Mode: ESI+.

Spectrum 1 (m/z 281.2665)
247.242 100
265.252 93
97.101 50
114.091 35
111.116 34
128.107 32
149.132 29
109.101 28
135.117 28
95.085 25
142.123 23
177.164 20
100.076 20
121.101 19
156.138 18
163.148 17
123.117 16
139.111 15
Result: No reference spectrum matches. Formula: undetermined. RT 38.6 min.

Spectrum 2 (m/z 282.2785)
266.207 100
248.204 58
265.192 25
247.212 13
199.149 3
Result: Tentative composition C18H36NO+. Some main peaks are unassigned, so the spectrum may be mixed. RT 38.8 min.

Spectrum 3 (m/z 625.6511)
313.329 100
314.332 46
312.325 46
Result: Tentative composition C40H83N2O2+. What was isolated is the M+2 isotope of that ion. RT 39.0 min.

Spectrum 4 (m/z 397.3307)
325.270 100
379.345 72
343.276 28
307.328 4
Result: Tentative composition C24H45O4+. This scan alone may not settle the call. Some main peaks are unassigned, so the spectrum may be mixed. RT 39.0 min.

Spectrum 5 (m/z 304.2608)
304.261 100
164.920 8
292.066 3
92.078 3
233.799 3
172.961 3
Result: Tentative composition C18H35NNaO+. Another ion of the same compound would help confirm this. RT 39.0 min.

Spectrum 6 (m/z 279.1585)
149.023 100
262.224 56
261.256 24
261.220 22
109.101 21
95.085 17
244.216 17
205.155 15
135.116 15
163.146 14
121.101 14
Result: Likely formula C16H22O4 ([M+H]+, ion C16H23O4+). RT 39.2 min.

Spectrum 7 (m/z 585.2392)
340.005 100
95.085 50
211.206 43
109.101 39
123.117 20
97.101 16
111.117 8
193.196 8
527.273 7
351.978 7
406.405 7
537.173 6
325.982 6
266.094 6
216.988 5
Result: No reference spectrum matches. Formula: undetermined. Small ions: 123.117 C9H15+, 111.117 C8H15+, 109.101 C8H13+, 97.101 C7H13+, 95.085 C7H11+. RT 39.2 min.

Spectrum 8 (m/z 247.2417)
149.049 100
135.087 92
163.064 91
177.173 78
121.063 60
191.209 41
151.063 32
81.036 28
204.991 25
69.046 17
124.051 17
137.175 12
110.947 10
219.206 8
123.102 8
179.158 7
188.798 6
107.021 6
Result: Ion formula C18H31+; adduct and structure open. This scan alone may not settle the call. Some main peaks are unassigned, so the spectrum may be mixed. RT 39.4 min.

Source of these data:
Organism or sample type: Homo sapiens
MS platform: LTQ Orbitrap Velos
Preparation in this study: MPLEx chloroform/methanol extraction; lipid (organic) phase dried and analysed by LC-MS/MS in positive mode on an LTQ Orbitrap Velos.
Sample metadata: treatment: mock infection; time: 18 hours; method: lipidomics, positive mode; material: Calu-3 2B4 cells
Data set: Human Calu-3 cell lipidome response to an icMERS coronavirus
